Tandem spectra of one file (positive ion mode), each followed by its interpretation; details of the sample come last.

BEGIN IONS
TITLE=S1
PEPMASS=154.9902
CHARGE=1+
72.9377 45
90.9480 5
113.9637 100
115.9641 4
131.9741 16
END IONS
Reads as inorganic or metal-containing ion. Retention time: 2144 s.

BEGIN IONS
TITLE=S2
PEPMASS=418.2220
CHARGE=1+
57.0705 15 C4H9+
69.0342 10 C4H5O+
71.0861 39 C5H11+
85.1016 21 C6H13+
87.0442 4 C4H7O2+
93.0700 5 C7H9+
105.0700 100 C8H9+
106.0733 7
111.0441 6 C6H7O2+
119.0492 14 C8H7O+
121.0647 37 C8H9O+
122.0678 5
129.0543 10 C6H9O3+
147.0645 6 C6H11O4+
149.0230 28 C8H5O3+
167.0697 25 C9H11O3+
173.0593 5 C11H9O2+
181.0483 12
END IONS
Ion formula probably C23H32NO6+. Retention time: 2145 s.

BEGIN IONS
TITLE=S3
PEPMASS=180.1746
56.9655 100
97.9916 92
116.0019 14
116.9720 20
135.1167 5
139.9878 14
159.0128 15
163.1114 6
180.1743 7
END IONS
Ion formula probably C12H22N+. The call may need more than this one scan. Much of the strong signal is not assigned to this ion. Retention time: 2146 s.

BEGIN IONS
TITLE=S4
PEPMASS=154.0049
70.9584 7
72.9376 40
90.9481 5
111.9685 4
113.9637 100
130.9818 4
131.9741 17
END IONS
Reads as inorganic or metal-containing ion. Retention time: 2147 s.

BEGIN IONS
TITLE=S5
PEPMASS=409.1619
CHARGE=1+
55.0550 3 C4H7+
69.0340 4 C4H5O+
69.0706 2 C5H9+
73.0652 8 C4H9O+
81.0698 3 C6H9+
83.0496 3 C5H7O+
87.0445 3 C4H7O2+
89.0598 2
101.0601 9 C5H9O2+
113.0593 2 C6H9O2+
117.1109 2
345.0833 3
367.1797 11
368.1812 4
409.1616 100 C22H26NaO6+ (precursor)
END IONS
C22H26NaO6+; most likely C22H26O6 as [M+Na]+. No structure assigned. This ion alone may not settle the call. Retention time: 2147 s.

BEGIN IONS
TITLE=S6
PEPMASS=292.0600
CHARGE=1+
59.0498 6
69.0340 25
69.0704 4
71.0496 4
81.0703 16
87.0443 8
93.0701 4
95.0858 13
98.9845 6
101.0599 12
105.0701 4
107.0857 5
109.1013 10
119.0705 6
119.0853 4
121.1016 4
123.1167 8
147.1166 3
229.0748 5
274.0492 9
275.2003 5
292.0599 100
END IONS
Precursor loses H2O to 274.0492. By mass alone: 119.0705 C5H11O3+, 109.1013 C8H13+, 107.0857 C8H11+, 105.0701 C8H9+, 101.0599 C5H9O2+, 95.0858 C7H11+, 93.0701 C7H9+, 87.0443 C4H7O2+, 81.0703 C6H9+, 71.0496 C4H7O+, 69.0704 C5H9+, 69.0340 C4H5O+. Candidate ion formulas, none certain: C9H14N3O6S+ 0.15. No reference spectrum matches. Retention time: 2150 s.

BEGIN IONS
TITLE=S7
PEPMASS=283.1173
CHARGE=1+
69.0342 5 C4H5O+
89.0599 7 C4H9O2+
119.0491 100 C8H7O+
120.0526 10
190.0095 6
199.0146 5
217.0258 4
219.0800 6
249.0903 4
251.1071 5
END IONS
Ion formula probably C14H19O6+. The call may need more than this one scan. Retention time: 2150 s.

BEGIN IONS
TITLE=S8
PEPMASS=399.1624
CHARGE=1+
71.0858 5 C5H11+
73.0288 5 C3H5O2+
81.0703 6 C6H9+
95.0854 5 C7H11+
99.0805 4 C6H11O+
101.0597 5 C5H9O2+
105.0697 5 C8H9+
109.1014 6 C8H13+
119.0492 45 C8H7O+
127.0366 8 C4H8NaO3+
167.0702 6 C9H11O3+
195.0628 24 C8H12NaO4+
209.0781 83 C9H14NaO4+
210.0811 10
213.0729 76 C8H14NaO5+
295.1145 100
296.1176 17
299.1090 30
300.1117 6
330.1088 5
353.1234 4
399.1618 61 C17H28NaO9+ (precursor)
END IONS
C17H28NaO9+; most likely C17H28O9 as [M+Na]+. No structure assigned. Retention time: 2150 s.
Possible structures for C17H28O9 [M+Na]+ (probability): COC(=O)CC(C)OC(=O)CC(C)OC(=O)CC(C)OC(=O)CC(C)O (in silico) (0.20) | not listed (0.80)

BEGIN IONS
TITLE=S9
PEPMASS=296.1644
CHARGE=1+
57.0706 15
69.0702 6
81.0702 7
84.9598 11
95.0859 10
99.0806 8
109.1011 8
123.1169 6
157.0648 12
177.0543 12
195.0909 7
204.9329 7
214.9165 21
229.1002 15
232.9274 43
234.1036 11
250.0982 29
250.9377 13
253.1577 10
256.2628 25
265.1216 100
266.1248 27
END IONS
Composition C19H22NO2+; not identified further. Retention time: 2151 s.

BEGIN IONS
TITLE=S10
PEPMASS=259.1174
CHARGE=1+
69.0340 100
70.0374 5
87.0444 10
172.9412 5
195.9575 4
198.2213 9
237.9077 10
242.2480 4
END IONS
By mass alone: 87.0444 C4H7O2+, 69.0340 C4H5O+. Candidate ion formulas, none certain: C12H19O6+ 0.28. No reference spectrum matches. Retention time: 2152 s.

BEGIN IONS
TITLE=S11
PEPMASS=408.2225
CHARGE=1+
55.0547 9 C4H7+
55.9348 4
59.0497 4 C3H7O+
69.0341 100 C4H5O+
73.0652 21 C4H9O+
81.0701 7 C6H9+
87.0446 23 C4H7O2+
95.0859 7 C7H11+
101.0599 40 C5H9O2+
109.1019 7 C8H13+
119.0701 19 C5H11O3+
121.0650 5 C8H9O+
123.1178 6 C9H15+
155.0702 34 C8H11O3+
173.0802 21 C8H13O4+
205.1060 7
212.1172 10
257.0429 8
367.1782 25
END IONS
Ion formula probably C18H34NO9+. Retention time: 2153 s.

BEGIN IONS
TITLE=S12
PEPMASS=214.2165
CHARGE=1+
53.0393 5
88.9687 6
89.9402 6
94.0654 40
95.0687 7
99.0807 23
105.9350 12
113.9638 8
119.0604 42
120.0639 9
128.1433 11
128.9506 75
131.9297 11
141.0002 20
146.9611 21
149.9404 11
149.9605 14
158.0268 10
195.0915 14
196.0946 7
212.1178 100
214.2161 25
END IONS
Ion formula probably C13H28NO+. Much of the strong signal is not assigned to this ion. Retention time: 2155 s.

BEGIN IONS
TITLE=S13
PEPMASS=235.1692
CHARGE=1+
57.0706 17 C4H9+
69.0342 8 C4H5O+
81.0703 7 C6H9+
93.0700 9 C7H9+
95.0857 9 C7H11+
107.0855 8 C8H11+
109.1010 6 C8H13+
111.0803 5 C7H11O+
121.0647 10 C8H9O+
121.1010 6 C9H13+
123.1164 7 C9H15+
136.0526 7 C8H8O2+•
142.1224 7
159.1162 5 C12H15+ (loss of C3H8O2)
171.0325 6
173.0119 6
179.1060 17 C11H15O2+ (loss of C4H8)
189.0430 5
193.0490 6
195.0868 5
219.1739 58
235.1687 100 C15H23O2+ (precursor)
END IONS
C15H23O2+; most likely C15H22O2 as [M+H]+. No structure assigned. Retention time: 2156 s.
Possible structures for C15H22O2 [M+H]+ (probability): 3,5-Ditert-butyl-4-hydroxybenzaldehyde, CC(C)(C)c1cc(C=O)cc(C(C)(C)C)c1O (0.12) | C=C1CCCC(C)(C)C1C=CC(C)=CC(=O)O (0.03) | not listed (0.85)

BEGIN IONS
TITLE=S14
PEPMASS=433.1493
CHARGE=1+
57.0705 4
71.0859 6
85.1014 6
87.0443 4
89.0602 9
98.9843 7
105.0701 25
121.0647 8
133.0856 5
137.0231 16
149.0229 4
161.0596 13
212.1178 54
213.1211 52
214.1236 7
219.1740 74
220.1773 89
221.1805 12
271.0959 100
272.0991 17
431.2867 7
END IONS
C22H25O9+; most likely C22H24O9 as [M+H]+. No structure assigned. Retention time: 2156 s.

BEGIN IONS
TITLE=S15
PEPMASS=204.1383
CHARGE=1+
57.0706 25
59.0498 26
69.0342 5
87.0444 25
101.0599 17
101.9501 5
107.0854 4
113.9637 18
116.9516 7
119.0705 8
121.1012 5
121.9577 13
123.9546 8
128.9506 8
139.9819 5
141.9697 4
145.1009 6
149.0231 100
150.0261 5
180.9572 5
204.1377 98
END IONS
Ion formula probably C13H18NO+. The call may need more than this one scan. Retention time: 2158 s.

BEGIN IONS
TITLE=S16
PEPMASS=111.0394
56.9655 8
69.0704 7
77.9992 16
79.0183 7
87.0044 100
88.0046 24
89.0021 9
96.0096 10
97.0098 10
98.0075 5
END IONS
No confident formula. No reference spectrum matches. Retention time: 2158 s.

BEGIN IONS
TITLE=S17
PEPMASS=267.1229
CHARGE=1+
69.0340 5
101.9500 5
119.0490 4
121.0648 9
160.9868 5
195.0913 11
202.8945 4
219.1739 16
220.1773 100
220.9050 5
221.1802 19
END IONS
Composition C14H19O5+; not identified further. This scan alone may not settle the call. Much of the strong signal is not assigned to this ion. Retention time: 2160 s.

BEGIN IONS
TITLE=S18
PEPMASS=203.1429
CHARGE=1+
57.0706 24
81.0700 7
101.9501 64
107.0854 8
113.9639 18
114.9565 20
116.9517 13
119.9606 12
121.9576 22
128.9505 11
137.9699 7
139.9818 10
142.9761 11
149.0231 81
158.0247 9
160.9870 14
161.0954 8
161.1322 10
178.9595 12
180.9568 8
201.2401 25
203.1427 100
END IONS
Composition C14H19O+; not identified further. May be an in-source fragment. Much of the strong signal is not assigned to this ion. Retention time: 2160 s.

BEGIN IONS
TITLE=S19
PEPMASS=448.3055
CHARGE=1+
60.0812 5 C3H10N+
69.0340 4 C4H5O+
74.0970 15 C4H12N+
81.0701 3 C6H9+
84.9604 2
85.0289 2 C4H5O2+
87.0446 4 C4H7O2+
105.0697 5 C8H9+
113.0596 2 C6H9O2+
119.0853 2 C9H11+
121.0650 3 C8H9O+
131.1511 2
149.0235 2 C8H5O3+
151.0384 4 C8H7O3+
186.7883 2
193.0492 2 C10H9O4+
228.1142 3 C15H16O2+•
237.0753 4 C12H13O5+
318.2455 2
385.0912 3
409.1621 2
448.3048 100 C26H42NO5+ (precursor)
END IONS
Ion formula probably C26H42NO5+. Retention time: 2162 s.

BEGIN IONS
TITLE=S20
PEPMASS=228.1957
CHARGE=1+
55.0549 19 C4H7+
56.9653 16
57.0706 18 C4H9+
67.0549 30 C5H7+
69.0704 31 C5H9+
81.0703 57 C6H9+
83.0859 52 C6H11+
93.0701 20 C7H9+
95.0858 100 C7H11+
97.0649 16 C6H9O+
97.1015 39 C7H13+
99.0808 50 C6H11O+
105.9429 35
107.0854 17 C8H11+
109.1013 65 C8H13+
111.0805 16 C7H11O+
121.1012 18 C9H13+
133.1011 19 C10H13+ (loss of C3H13NO2)
163.0278 39
163.9396 24
175.1479 36 C13H19+ (loss of 2 H2O + NH3)
228.1965 20 C13H26NO2+ (precursor)
END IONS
C13H26NO2+; most likely C13H22O2 as [M+NH4]+. No structure assigned. Retention time: 2163 s.

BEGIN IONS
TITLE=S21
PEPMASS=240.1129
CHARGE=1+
57.0706 19 C4H9+
69.0703 14 C5H9+
81.0703 16 C6H9+
89.0600 31
94.0654 74 C6H8N+
95.0857 13
104.0497 17 C7H6N+
105.0338 16 C7H5O+
119.0603 83 C7H7N2+
122.0601 47 C7H8NO+
128.9507 18
130.9663 27
137.0707 17 C7H9N2O+
147.0548 13 C8H7N2O+ (loss of C6H7N)
148.9769 31
158.9482 22
176.9590 57
195.0915 100 C13H11N2+ (loss of CH3NO)
196.0943 17
200.2007 45
223.0859 37 C14H11N2O+ (loss of NH3)
240.1130 57 C14H14N3O+ (precursor)
END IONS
C14H14N3O+; most likely C14H13N3O as [M+H]+. No structure assigned. Retention time: 2164 s.

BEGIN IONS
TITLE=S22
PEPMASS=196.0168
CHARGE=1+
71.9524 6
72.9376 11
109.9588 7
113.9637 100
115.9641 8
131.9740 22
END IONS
Reads as inorganic or metal-containing ion. Retention time: 2164 s.

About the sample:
Organism: Nelumbo nucifera
Mass spectrometer: Q Exactive
Study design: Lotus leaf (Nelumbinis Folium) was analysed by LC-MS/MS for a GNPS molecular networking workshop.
Sample: material: leaf; method: Q Exactive
Project: Workshop molecular network
